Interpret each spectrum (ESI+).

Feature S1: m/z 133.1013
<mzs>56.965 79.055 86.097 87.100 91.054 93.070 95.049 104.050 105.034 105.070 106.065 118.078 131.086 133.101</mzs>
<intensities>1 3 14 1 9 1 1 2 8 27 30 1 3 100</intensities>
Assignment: Losses from the precursor: C2H4 to 105.070, C3H6 to 91.054. Fragments with one fitting formula: 131.086 C10H11+, 105.070 C8H9+, 91.054 C7H7+, 79.055 C6H7+. Elutes at 2.0 min.

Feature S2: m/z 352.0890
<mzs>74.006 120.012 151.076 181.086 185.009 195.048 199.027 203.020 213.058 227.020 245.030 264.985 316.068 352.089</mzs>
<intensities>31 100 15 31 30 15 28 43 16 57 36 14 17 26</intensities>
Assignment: Losses from the precursor: 2 H2O to 316.068. Tentative formulas, best first: C13H22NO6S2+, score 0.69. If C13H22NO6S2+: peaks explained: 316.068 C13H18NO4S2+, 245.030 C10H13O3S2+, 227.020 C10H11O2S2+, 213.058 C10H13O3S+, 203.020 C8H11O2S2+, 199.027 C5H11O6S+, 195.048 C10H11O2S+, 181.086 C10H13O3+, 151.076 C9H11O2+, 120.012 C3H6NO2S+, 74.006 C2H4NS+. Elutes at 2.0 min.

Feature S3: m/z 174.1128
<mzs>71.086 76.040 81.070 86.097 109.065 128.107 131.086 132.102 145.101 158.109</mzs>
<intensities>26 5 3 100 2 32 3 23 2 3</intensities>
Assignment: [M+H]+ of C8H15NO3; a weak lead is N-acetyl-l-leucine, CC(=O)NC(CC(C)C)C(=O)O or something close to it. Elutes at 2.0 min.
Structure candidates for C8H15NO3 [M+H]+, most likely first: N-acetyl-l-leucine, CC(=O)NC(CC(C)C)C(=O)O, p=0.61 | N-Acetyl-allo-isoleucine, CCC(C)C(NC(C)=O)C(=O)O, p=0.06 | N-acetyl-d-norleucine, CCCCC(NC(C)=O)C(=O)O, p=0.06 | other, p=0.27
Peak formulas, by exact mass: 71.086 C5H11+ (C3H5NO3 lost) | 76.040 C2H6NO2+ (C6H10O lost) | 86.097 C5H12N+ (C3H4O3 lost) | 128.107 C7H14NO+ (CH2O2 lost) | 132.102 C6H14NO2+ (C2H2O lost)

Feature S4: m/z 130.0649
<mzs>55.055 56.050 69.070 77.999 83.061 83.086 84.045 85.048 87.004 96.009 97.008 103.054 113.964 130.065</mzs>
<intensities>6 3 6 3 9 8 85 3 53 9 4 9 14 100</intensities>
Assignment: Best ion formula, uncertain: C9H8N+. This ion alone may not settle the call. Some main peaks are unassigned, so the spectrum may be mixed. Elutes at 2.0 min.

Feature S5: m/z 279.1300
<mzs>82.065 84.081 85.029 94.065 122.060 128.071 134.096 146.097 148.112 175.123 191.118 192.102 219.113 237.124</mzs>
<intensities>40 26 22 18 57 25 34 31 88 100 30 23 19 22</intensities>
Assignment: Fragments with one fitting formula: 148.112 C10H14N+, 134.096 C9H12N+, 128.071 C6H10NO2+, 122.060 C7H8NO+, 94.065 C6H8N+, 85.029 C4H5O2+, 84.081 C5H10N+, 82.065 C5H8N+. Elutes at 2.0 min.

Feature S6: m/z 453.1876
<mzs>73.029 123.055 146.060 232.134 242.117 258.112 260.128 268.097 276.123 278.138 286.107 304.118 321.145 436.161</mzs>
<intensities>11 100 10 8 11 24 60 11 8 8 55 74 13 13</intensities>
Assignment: Best ion formula, uncertain: C21H29N2O9+. This ion alone may not settle the call. Elutes at 2.0 min.
Peak formulas, by exact mass: 73.029 C3H5O2+ | 123.055 C6H7N2O+ | 146.060 C9H8NO+ | 232.134 C14H18NO2+ | 242.117 C15H16NO2+ | 258.112 C15H16NO3+ (C6H13NO6 lost) | 260.128 C15H18NO3+ (C6H11NO6 lost) | 276.123 C15H18NO4+ (C6H11NO5 lost) | 278.138 C15H20NO4+ (C6H9NO5 lost) | 286.107 C16H16NO4+ (C5H13NO5 lost) | 304.118 C16H18NO5+ (C5H11NO4 lost) | 321.145 C16H21N2O5+ (C5H8O4 lost) | 436.161 C21H26NO9+ (NH3 lost)

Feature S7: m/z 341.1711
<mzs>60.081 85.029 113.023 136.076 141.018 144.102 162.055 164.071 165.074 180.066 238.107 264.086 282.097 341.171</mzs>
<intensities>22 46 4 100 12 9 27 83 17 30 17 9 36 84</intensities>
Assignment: Best ion formula, uncertain: C16H25N2O6+. Elutes at 2.0 min.
Peak formulas, by exact mass: 60.081 C3H10N+ | 85.029 C4H5O2+ | 136.076 C8H10NO+ | 141.018 C6H5O4+ | 144.102 C7H14NO2+ (C9H11NO4 lost) | 162.055 C9H8NO2+ (C7H17NO4 lost) | 164.071 C9H10NO2+ (C7H15NO4 lost) | 180.066 C9H10NO3+ (C7H15NO3 lost) | 238.107 C12H16NO4+ (C4H9NO2 lost) | 264.086 C13H14NO5+ (C3H11NO lost) | 282.097 C13H16NO6+ (C3H9N lost) | 341.171 C16H25N2O6+ precursor

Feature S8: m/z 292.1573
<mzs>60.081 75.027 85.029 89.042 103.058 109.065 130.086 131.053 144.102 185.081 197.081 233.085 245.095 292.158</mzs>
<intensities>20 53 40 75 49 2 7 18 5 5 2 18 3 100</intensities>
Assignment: Best ion formula, uncertain: C13H26NO4S+. This scan alone may not settle the call. Elutes at 2.1 min.
Peak formulas, by exact mass: 60.081 C3H10N+ | 75.027 C3H7S+ | 85.029 C4H5O2+ | 89.042 C4H9S+ | 103.058 C5H11S+ (C8H15NO4 lost) | 130.086 C6H12NO2+ (C7H14O2S lost) | 131.053 C6H11OS+ (C7H15NO3 lost) | 144.102 C7H14NO2+ (C6H12O2S lost) | 185.081 C9H13O4+ (C4H13NS lost) | 233.085 C10H17O4S+ (C3H9N lost) | 292.158 C13H26NO4S+ precursor

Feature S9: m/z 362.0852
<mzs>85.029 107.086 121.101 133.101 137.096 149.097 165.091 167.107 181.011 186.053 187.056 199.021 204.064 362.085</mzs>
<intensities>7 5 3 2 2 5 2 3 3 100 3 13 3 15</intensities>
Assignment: C15H17NNaO8+; most likely C15H17NO8 as [M+Na]+. No structure assigned. Class: Organooxygen compounds. Elutes at 2.1 min.
Peak formulas, by exact mass: 85.029 C4H5O2+ | 107.086 C8H11+ | 149.097 C10H13O+ | 186.053 C9H9NNaO2+ (C6H8O6 lost) | 199.021 C6H8NaO6+ (C9H9NO2 lost) | 362.085 C15H17NNaO8+ precursor

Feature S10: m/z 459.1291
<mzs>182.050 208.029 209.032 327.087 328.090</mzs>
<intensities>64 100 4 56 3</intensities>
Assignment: [M+H]+ of C16H22N6O8S, probably CSc1nc(NC(=O)NC(C(=O)O)C(C)O)c2ncn(C3OC(CO)C(O)C3O)c2n1. Elutes at 2.1 min.
Structure candidates for C16H22N6O8S [M+H]+, most likely first: CSc1nc(NC(=O)NC(C(=O)O)C(C)O)c2ncn(C3OC(CO)C(O)C3O)c2n1, p=0.74 | other, p=0.26
Peak formulas, by exact mass: 182.050 C6H8N5S+ | 208.029 C7H6N5OS+ | 327.087 C11H15N6O4S+ (C5H8O4 lost)

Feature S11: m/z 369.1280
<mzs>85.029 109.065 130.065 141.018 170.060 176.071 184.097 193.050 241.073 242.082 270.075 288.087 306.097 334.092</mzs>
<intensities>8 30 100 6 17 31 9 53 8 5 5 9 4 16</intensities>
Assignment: C16H21N2O8+; most likely C16H17NO8 as [M+NH4]+. No structure assigned. Elutes at 2.1 min.
Structure candidates for C16H17NO8 [M+NH4]+, most likely first: O=C(O)Cc1cn(C2OC(C(=O)O)C(O)C(O)C2O)c2ccccc12 (in silico), p=0.11 | other, p=0.89
Peak formulas, by exact mass: 85.029 C4H5O2+ | 109.065 C7H9O+ | 130.065 C9H8N+ | 141.018 C6H5O4+ | 170.060 C11H8NO+ (C5H13NO7 lost) | 176.071 C10H10NO2+ (C6H11NO6 lost) | 184.097 C9H14NO3+ (C7H7NO5 lost) | 193.050 C10H9O4+ (C6H12N2O4 lost) | 242.082 C14H12NO3+ (C2H9NO5 lost) | 270.075 C15H12NO4+ (CH9NO4 lost) | 288.087 C15H14NO5+ (CH7NO3 lost) | 306.097 C15H16NO6+ (CH5NO2 lost) | 334.092 C16H16NO7+ (H2O + NH3 lost)

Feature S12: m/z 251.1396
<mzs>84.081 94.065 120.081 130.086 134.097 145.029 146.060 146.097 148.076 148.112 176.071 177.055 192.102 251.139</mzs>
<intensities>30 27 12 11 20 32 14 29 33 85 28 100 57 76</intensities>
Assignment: Best ion formula, uncertain: C13H19N2O3+. Elutes at 2.1 min.
Peak formulas, by exact mass: 84.081 C5H10N+ (C8H9NO3 lost) | 94.065 C6H8N+ (C7H11NO3 lost) | 120.081 C8H10N+ (C5H9NO3 lost) | 130.086 C6H12NO2+ (C7H7NO lost) | 134.097 C9H12N+ (C4H7NO3 lost) | 146.060 C9H8NO+ (C4H11NO2 lost) | 146.097 C10H12N+ (C3H7NO3 lost) | 148.076 C9H10NO+ (C4H9NO2 lost) | 148.112 C10H14N+ (C3H5NO3 lost) | 176.071 C10H10NO2+ (C3H9NO lost) | 177.055 C10H9O3+ (C3H10N2 lost) | 192.102 C11H14NO2+ (C2H5NO lost) | 251.139 C13H19N2O3+ precursor

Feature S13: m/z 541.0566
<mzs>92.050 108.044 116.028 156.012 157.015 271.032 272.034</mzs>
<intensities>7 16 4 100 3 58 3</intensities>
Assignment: The ion at 271.032 would be the monomer if this is a proton-bound dimer. Fragments with one fitting formula: 108.044 C6H6NO+, 92.050 C6H6N+. Elutes at 2.1 min.

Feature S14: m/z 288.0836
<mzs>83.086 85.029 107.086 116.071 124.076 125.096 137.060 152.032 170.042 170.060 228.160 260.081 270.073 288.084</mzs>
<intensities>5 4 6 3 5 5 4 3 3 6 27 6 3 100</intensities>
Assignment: Losses from the precursor: H2O to 270.073. Fragments with one fitting formula: 116.071 C5H10NO2+, 107.086 C8H11+, 85.029 C4H5O2+, 83.086 C6H11+. Elutes at 2.1 min.

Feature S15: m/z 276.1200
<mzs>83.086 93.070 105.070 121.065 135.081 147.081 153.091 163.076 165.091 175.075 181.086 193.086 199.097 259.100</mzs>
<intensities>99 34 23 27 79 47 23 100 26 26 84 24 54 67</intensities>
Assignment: Fragments with one fitting formula: 121.065 C8H9O+, 105.070 C8H9+, 93.070 C7H9+, 83.086 C6H11+. Elutes at 2.1 min.

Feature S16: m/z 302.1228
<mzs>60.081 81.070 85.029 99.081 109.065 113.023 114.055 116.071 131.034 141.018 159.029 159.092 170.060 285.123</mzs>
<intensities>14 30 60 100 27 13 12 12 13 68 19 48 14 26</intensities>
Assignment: C13H20NO7+; most likely C13H16O7 as [M+NH4]+. No structure assigned. Elutes at 2.1 min.
Structure candidates for C13H16O7 [M+NH4]+, most likely first: P-cresol glucuronide, Cc1ccc(OC2OC(C(=O)O)C(O)C(O)C2O)cc1, p=0.14 | other, p=0.86
Peak formulas, by exact mass: 81.070 C6H9+ | 85.029 C4H5O2+ | 99.081 C6H11O+ | 109.065 C7H9O+ (C6H11NO6 lost) | 113.023 C5H5O3+ (C8H15NO4 lost) | 131.034 C5H7O4+ (C8H13NO3 lost) | 141.018 C6H5O4+ (C7H15NO3 lost) | 159.029 C6H7O5+ (C7H13NO2 lost) | 170.060 C11H8NO+ (C2H12O6 lost)

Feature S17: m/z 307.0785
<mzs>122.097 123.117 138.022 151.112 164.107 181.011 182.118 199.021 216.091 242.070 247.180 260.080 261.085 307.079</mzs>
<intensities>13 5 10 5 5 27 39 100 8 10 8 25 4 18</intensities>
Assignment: C13H16NaO7+; most likely C13H16O7 as [M+Na]+. No structure assigned. This ion alone may not settle the call. Elutes at 2.1 min.
Peak formulas, by exact mass: 123.117 C9H15+ (C4HNaO7 lost) | 151.112 C10H15O+ (C3HNaO6 lost) | 181.011 C6H6NaO5+ (C7H10O2 lost) | 199.021 C6H8NaO6+ (C7H8O lost) | 307.079 C13H16NaO7+ precursor

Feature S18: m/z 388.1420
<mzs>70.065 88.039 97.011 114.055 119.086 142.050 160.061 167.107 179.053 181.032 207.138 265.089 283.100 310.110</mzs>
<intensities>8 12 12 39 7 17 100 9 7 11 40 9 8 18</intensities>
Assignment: C17H26NO7S+; most likely C17H25NO7S as [M+H]+. No structure assigned. Class: Carboxylic acids and derivatives. Elutes at 2.2 min.
Peak formulas, by exact mass: 70.065 C4H8N+ | 88.039 C3H6NO2+ | 97.011 C5H5S+ | 114.055 C5H8NO2+ | 119.086 C9H11+ | 142.050 C6H8NO3+ | 160.061 C6H10NO4+ | 167.107 C10H15O2+ | 179.053 C10H11OS+ | 181.032 C9H9O2S+ | 207.138 C13H19O2+ (C4H7NO5S lost) | 265.089 C14H17O3S+ (C3H9NO4 lost) | 283.100 C14H19O4S+ (C3H7NO3 lost) | 310.110 C15H20NO4S+ (C2H6O3 lost)

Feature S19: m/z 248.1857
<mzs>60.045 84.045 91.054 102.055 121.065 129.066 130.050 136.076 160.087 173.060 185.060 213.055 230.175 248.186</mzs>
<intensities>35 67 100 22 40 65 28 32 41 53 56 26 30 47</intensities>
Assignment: Tentatively the lipid SPB 12:1;O4 (C12H25NO4, [M+H]+). Elutes at 2.2 min.
Peak formulas, by exact mass: 60.045 C2H6NO+ (C10H20O3 lost) | 84.045 C4H6NO+ (C8H20O3 lost) | 91.054 C7H7+ (C5H19NO4 lost) | 102.055 C4H8NO2+ (C8H18O2 lost) | 121.065 C8H9O+ (C4H17NO3 lost) | 130.050 C5H8NO3+ (C7H18O lost) | 136.076 C8H10NO+ (C4H16O3 lost) | 230.175 C12H24NO3+ (H2O lost) | 248.186 C12H26NO4+ precursor

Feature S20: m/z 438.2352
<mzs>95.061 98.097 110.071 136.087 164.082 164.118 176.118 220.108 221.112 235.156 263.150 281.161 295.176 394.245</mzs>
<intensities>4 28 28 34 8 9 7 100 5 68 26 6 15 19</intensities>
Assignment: Losses from the precursor: CO2 to 394.245, C8H13NO5 to 235.156. Fragments with one fitting formula: 164.118 C9H14N3+, 136.087 C7H10N3+, 110.071 C5H8N3+, 98.097 C6H12N+. Tentative formulas, best first: C20H32N5O6+, score 0.16. Elutes at 2.2 min.

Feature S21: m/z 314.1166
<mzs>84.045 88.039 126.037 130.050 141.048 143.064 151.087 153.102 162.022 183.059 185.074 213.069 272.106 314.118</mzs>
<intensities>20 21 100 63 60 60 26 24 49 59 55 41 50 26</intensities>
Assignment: C13H20N3O4S+; most likely C13H19N3O4S as [M+H]+. No structure assigned. Elutes at 2.2 min.
Peak formulas, by exact mass: 84.045 C4H6NO+ | 88.039 C3H6NO2+ | 126.037 C6H8NS+ (C7H12N2O4 lost) | 130.050 C5H8NO3+ (C8H12N2OS lost) | 141.048 C6H9N2S+ (C7H11NO4 lost) | 143.064 C6H11N2S+ (C7H9NO4 lost) | 151.087 C8H11N2O+ (C5H9NO3S lost) | 153.102 C8H13N2O+ (C5H7NO3S lost) | 162.022 C5H8NO3S+ (C8H12N2O lost) | 183.059 C8H11N2OS+ (C5H9NO3 lost) | 185.074 C8H13N2OS+ (C5H7NO3 lost) | 213.069 C9H13N2O2S+ (C4H7NO2 lost) | 272.106 C11H18N3O3S+ (C2H2O lost) | 314.118 C13H20N3O4S+ precursor

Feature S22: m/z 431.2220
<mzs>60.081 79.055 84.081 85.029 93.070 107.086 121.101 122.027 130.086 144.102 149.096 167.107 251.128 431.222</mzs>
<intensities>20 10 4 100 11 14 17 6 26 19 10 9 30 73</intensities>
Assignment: Best ion formula, uncertain: C20H35N2O6S+. Elutes at 2.2 min.
Peak formulas, by exact mass: 60.081 C3H10N+ | 79.055 C6H7+ | 84.081 C5H10N+ | 85.029 C4H5O2+ | 93.070 C7H9+ | 107.086 C8H11+ | 121.101 C9H13+ | 122.027 C3H8NO2S+ | 130.086 C6H12NO2+ | 144.102 C7H14NO2+ | 149.096 C10H13O+ | 167.107 C10H15O2+ | 251.128 C14H19O4+ (C6H16N2O2S lost) | 431.222 C20H35N2O6S+ precursor

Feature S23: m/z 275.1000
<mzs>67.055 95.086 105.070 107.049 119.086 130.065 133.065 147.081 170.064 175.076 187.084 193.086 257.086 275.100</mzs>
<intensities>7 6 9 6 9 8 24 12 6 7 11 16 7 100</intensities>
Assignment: Best ion formula, uncertain: C12H16N2NaO4+. Elutes at 2.2 min.
Peak formulas, by exact mass: 67.055 C5H7+ | 95.086 C7H11+ (C5H5N2NaO4 lost) | 105.070 C8H9+ (C4H7N2NaO4 lost) | 107.049 C7H7O+ (C5H9N2NaO3 lost) | 119.086 C9H11+ (C3H5N2NaO4 lost) | 130.065 C9H8N+ (C3H8NNaO4 lost) | 133.065 C9H9O+ (C3H7N2NaO3 lost) | 147.081 C10H11O+ (C2H5N2NaO3 lost) | 175.076 C11H11O2+ (CH5N2NaO2 lost) | 187.084 C9H12N2NaO+ (C3H4O3 lost) | 193.086 C11H13O3+ (CH3N2NaO lost) | 275.100 C12H16N2NaO4+ precursor

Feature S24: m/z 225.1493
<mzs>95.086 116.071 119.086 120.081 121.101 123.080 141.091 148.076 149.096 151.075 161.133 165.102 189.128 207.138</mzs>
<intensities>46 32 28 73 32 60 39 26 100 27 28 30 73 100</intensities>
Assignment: Losses from the precursor: H2O to 207.138, 2 H2O to 189.128, CH2O2 + H2O to 161.133. Fragments with one fitting formula: 165.102 C9H13N2O+, 161.133 C12H17+, 149.096 C10H13O+, 121.101 C9H13+, 119.086 C9H11+, 95.086 C7H11+. Elutes at 2.2 min.

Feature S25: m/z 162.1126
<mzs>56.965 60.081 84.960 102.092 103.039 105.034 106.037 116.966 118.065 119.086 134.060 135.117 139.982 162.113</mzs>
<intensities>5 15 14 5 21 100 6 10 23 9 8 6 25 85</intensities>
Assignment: Composition C7H16NO3+; not identified further. Some main peaks are unassigned, so the spectrum may be mixed. Elutes at 2.3 min.

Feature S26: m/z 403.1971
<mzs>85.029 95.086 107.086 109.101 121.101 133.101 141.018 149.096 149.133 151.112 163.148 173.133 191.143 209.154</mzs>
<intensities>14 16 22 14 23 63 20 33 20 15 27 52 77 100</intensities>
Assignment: C19H31O9+; most likely C19H30O9 as [M+H]+. No structure assigned. Elutes at 2.3 min.
Peak formulas, by exact mass: 85.029 C4H5O2+ | 95.086 C7H11+ | 107.086 C8H11+ | 109.101 C8H13+ | 121.101 C9H13+ | 133.101 C10H13+ | 141.018 C6H5O4+ | 149.096 C10H13O+ | 149.133 C11H17+ | 151.112 C10H15O+ | 163.148 C12H19+ | 173.133 C13H17+ | 191.143 C13H19O+ | 209.154 C13H21O2+ (C6H10O7 lost)

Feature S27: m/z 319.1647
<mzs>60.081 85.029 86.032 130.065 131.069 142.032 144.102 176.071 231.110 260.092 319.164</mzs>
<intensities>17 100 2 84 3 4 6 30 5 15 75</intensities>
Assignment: [M+H]+ of C17H22N2O4, probably C[N+](C)(C)CC(CC(=O)[O-])OC(=O)Cc1c[nH]c2ccccc12. Elutes at 2.3 min.
Structure candidates for C17H22N2O4 [M+H]+, most likely first: C[N+](C)(C)CC(CC(=O)[O-])OC(=O)Cc1c[nH]c2ccccc12, p=0.72 | other, p=0.28
Peak formulas, by exact mass: 60.081 C3H10N+ protonated trimethylamine | 85.029 C4H5O2+ acylcarnitine marker | 130.065 C9H8N+ indolylmethyl (quinolinium) | 144.102 C7H14NO2+ (C10H9NO2 lost) | 176.071 C10H10NO2+ (C7H13NO2 lost) | 260.092 C14H14NO4+ (C3H9N lost) | 319.164 C17H23N2O4+ precursor

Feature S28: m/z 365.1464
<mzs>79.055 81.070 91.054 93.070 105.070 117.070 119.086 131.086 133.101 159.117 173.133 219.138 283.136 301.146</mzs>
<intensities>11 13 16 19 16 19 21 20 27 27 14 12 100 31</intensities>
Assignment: Best ion formula, uncertain: C19H22N2NaO4+. This ion alone may not settle the call. Elutes at 2.3 min.
Peak formulas, by exact mass: 79.055 C6H7+ | 81.070 C6H9+ | 91.054 C7H7+ | 93.070 C7H9+ | 105.070 C8H9+ | 117.070 C9H9+ | 119.086 C9H11+ | 131.086 C10H11+ | 133.101 C10H13+ | 159.117 C12H15+ | 173.133 C13H17+ (C6H5N2NaO4 lost) | 219.138 C14H19O2+ (C5H3N2NaO2 lost)

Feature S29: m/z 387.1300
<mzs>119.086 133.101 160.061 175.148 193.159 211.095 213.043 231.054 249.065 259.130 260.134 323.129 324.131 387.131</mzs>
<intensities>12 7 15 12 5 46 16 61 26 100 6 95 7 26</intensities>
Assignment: Best ion formula, uncertain: C17H23O10+. This scan alone may not settle the call. Some main peaks are unassigned, so the spectrum may be mixed. Elutes at 2.3 min.

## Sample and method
Sample origin: Homo sapiens
MS platform: Q Exactive
Study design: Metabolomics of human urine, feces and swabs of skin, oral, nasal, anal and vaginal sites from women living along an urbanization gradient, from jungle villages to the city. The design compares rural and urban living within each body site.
Sample metadata: material: urine; clinical group: healthy; method: C18 positive ESI, Q Exactive; extract: methanol
Study: Amerindians UrbanizationGradient
